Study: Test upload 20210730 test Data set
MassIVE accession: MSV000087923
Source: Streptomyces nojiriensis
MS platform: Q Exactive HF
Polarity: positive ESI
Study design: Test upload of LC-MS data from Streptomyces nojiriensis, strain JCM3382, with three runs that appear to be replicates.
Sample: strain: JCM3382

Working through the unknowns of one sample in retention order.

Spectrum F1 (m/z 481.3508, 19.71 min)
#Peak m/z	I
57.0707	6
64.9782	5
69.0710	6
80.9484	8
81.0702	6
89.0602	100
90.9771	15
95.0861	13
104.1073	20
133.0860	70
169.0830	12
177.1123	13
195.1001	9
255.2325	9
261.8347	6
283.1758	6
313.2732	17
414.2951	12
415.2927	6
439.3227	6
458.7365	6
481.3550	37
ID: By mass alone: 133.0860 C6H13O3+, 104.1073 C5H14NO+, 95.0861 C7H11+, 89.0602 C4H9O2+, 81.0702 C6H9+.

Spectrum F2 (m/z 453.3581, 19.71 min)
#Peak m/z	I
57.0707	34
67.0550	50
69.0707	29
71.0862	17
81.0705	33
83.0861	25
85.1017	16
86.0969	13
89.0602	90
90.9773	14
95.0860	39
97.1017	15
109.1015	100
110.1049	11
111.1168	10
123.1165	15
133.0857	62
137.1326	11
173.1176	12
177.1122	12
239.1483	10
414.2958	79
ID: By mass alone: 173.1176 C9H17O3+, 137.1326 C10H17+, 111.1168 C8H15+, 109.1015 C8H13+, 97.1017 C7H13+, 95.0860 C7H11+, 89.0602 C4H9O2+, 86.0969 C5H12N+, 85.1017 C6H13+, 83.0861 C6H11+, 81.0705 C6H9+.

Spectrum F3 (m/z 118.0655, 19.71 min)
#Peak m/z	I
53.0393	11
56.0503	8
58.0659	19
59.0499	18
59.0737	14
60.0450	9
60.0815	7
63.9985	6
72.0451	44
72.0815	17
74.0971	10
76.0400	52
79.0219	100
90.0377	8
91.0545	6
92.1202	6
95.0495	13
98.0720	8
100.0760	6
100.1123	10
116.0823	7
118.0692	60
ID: Best ion formula, uncertain: C8H8N+. This spectrum alone may not be enough to confirm it.

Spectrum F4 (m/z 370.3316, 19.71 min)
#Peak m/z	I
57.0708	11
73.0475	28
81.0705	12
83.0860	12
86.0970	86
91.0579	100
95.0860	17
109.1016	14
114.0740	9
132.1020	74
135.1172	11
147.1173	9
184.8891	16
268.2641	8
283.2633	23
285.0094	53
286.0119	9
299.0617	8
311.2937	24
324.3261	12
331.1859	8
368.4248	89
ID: Composition C22H44NO3+; not identified further.

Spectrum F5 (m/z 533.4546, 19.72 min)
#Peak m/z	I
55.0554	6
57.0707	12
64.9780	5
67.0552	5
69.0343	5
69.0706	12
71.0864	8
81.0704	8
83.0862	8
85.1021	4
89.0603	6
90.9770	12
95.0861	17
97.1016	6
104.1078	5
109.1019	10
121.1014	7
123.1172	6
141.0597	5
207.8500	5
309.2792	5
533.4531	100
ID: By mass alone: 123.1172 C9H15+, 121.1014 C9H13+, 97.1016 C7H13+, 95.0861 C7H11+, 89.0603 C4H9O2+, 81.0704 C6H9+.

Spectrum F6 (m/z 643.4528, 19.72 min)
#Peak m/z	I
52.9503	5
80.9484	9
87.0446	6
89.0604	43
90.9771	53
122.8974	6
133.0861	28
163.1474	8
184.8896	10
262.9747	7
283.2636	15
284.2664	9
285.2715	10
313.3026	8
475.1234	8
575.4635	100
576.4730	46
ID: By mass alone: 133.0861 C6H13O3+, 87.0446 C4H7O2+.

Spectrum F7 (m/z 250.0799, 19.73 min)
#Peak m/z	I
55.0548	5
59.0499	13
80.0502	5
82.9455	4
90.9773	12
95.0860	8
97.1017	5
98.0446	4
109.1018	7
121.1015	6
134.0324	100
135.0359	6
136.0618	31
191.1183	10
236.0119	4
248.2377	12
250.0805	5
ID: Unknown.

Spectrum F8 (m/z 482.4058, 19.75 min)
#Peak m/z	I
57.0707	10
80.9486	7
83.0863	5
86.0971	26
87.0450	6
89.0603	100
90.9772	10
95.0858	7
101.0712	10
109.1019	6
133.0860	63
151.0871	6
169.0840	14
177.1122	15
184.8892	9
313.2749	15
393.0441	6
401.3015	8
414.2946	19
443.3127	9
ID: Best ion formula, uncertain: C25H56NO7+. This spectrum alone may not be enough to confirm it.
Fragment ions: 57.0707 = C4H9+ | 83.0863 = C6H11+ | 87.0450 = C4H7O2+ | 95.0858 = C7H11+ | 109.1019 = C8H13+

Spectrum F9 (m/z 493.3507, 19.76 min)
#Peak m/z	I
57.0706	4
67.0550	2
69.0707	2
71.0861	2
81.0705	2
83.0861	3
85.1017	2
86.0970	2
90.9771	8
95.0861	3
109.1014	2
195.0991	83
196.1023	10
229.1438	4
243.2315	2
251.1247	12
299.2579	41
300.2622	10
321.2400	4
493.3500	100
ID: Best ion formula, uncertain: C27H50NaO6+.
Fragment ions: 57.0706 = C4H9+ | 95.0861 = C7H11+ | 195.0991 = C9H16NaO3+ | 229.1438 = C12H21O4+ | 299.2579 = C18H35O3+ | 321.2400 = C18H34NaO3+ | 493.3500 = C27H50NaO6+ precursor

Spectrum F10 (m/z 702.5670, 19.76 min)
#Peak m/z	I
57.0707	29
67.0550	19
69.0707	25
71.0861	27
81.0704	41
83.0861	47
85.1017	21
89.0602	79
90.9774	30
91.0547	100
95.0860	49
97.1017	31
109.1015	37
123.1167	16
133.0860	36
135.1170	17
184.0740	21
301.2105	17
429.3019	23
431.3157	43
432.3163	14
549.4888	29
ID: Ion C43H76NO6+, likely [M+NH4]+ of C43H72O6; structure open.
Fragment ions: 57.0707 = C4H9+ | 67.0550 = C5H7+ | 69.0707 = C5H9+ | 71.0861 = C5H11+ | 81.0704 = C6H9+ | 83.0861 = C6H11+ | 85.1017 = C6H13+ | 91.0547 = C7H7+ | 95.0860 = C7H11+ | 97.1017 = C7H13+ | 109.1015 = C8H13+ | 123.1167 = C9H15+ | 135.1170 = C10H15+ | 184.0740 = C9H12O4+• | 429.3019 = C27H41O4+ | 431.3157 = C27H43O4+ | 549.4888 = C35H65O4+

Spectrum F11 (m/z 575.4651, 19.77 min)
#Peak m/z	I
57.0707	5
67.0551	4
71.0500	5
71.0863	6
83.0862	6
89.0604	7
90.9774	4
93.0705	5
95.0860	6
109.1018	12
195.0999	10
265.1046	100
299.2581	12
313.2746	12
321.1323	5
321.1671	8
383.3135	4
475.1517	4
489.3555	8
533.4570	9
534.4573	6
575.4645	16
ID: Best ion formula, uncertain: C36H63O5+. This spectrum alone may not be enough to confirm it.

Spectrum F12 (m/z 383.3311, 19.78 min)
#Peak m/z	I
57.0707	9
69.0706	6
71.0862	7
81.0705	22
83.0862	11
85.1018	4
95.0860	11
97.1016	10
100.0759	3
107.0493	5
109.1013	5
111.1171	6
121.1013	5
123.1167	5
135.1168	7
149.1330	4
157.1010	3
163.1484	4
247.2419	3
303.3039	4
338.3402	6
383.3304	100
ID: Composition C27H43O+; not identified further. A better scan would help confirm this.
Ranked candidates for C27H42O [M+H]+: CC(C)CCCC(C)C1CCC2C3=CC=C4CC(=O)CCC4(C)C3CCC21C 10% | 3,5-cholestadien-7-one, CC(C)CCCC(C)C1CCC2C3C(=O)C=C4C=CCCC4(C)C3CCC12C 9% | CC(C)CCCC(C)C1CCC2C3=CC(=O)C45CC4CCC5(C)C3CCC21C 5% | none of these 76%
Fragment ions: 57.0707 = C4H9+ | 69.0706 = C5H9+ | 71.0862 = C5H11+ | 81.0705 = C6H9+ | 83.0862 = C6H11+ | 85.1018 = C6H13+ | 95.0860 = C7H11+ | 97.1016 = C7H13+ | 107.0493 = C7H7O+ | 109.1013 = C8H13+ | 111.1171 = C8H15+ | 121.1013 = C9H13+ | 123.1167 = C9H15+ | 135.1168 = C10H15+ | 149.1330 = C11H17+ | 157.1010 = C12H13+ | 163.1484 = C12H19+ | 247.2419 = C18H31+ | 383.3304 = C27H43O+ precursor

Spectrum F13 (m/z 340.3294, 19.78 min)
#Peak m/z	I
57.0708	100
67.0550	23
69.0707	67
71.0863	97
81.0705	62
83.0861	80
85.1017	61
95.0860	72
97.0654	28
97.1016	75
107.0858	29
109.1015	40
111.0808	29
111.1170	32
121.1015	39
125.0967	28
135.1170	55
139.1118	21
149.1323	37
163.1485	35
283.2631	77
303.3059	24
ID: By mass alone: 139.1118 C9H15O+, 135.1170 C10H15+, 125.0967 C8H13O+, 121.1015 C9H13+, 111.1170 C8H15+, 111.0808 C7H11O+, 109.1015 C8H13+, 107.0858 C8H11+, 97.1016 C7H13+, 97.0654 C6H9O+, 95.0860 C7H11+, 85.1017 C6H13+, 83.0861 C6H11+, 81.0705 C6H9+.

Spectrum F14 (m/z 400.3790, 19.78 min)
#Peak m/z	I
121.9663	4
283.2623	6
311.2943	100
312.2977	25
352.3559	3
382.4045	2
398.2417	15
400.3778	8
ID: Best ion formula, uncertain: C24H50NO3+.
Ranked candidates for C24H50NO3 [M]+: 2-hydroxyethyl-dimethyl-(2-octadecanoyloxyethyl)azanium, CCCCCCCCCCCCCCCCCC(=O)OCC[N+](C)(C)CCO 45% | none of these 55%
Fragment ions: 311.2943 = C20H39O2+ | 400.3778 = C24H50NO3+ precursor

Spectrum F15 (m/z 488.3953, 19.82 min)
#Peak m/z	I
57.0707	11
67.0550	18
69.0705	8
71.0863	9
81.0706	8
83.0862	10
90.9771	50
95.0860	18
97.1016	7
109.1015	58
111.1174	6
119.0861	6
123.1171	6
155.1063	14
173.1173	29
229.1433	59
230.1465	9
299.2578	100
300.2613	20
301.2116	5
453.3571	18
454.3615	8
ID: Best ion formula, uncertain: C27H54NO6+.
Fragment ions: 57.0707 = C4H9+ | 67.0550 = C5H7+ | 69.0705 = C5H9+ | 71.0863 = C5H11+ | 81.0706 = C6H9+ | 83.0862 = C6H11+ | 95.0860 = C7H11+ | 97.1016 = C7H13+ | 109.1015 = C8H13+ | 111.1174 = C8H15+ | 119.0861 = C9H11+ | 123.1171 = C9H15+ | 155.1063 = C9H15O2+ | 173.1173 = C9H17O3+ | 229.1433 = C12H21O4+ | 299.2578 = C18H35O3+ | 453.3571 = C27H49O5+
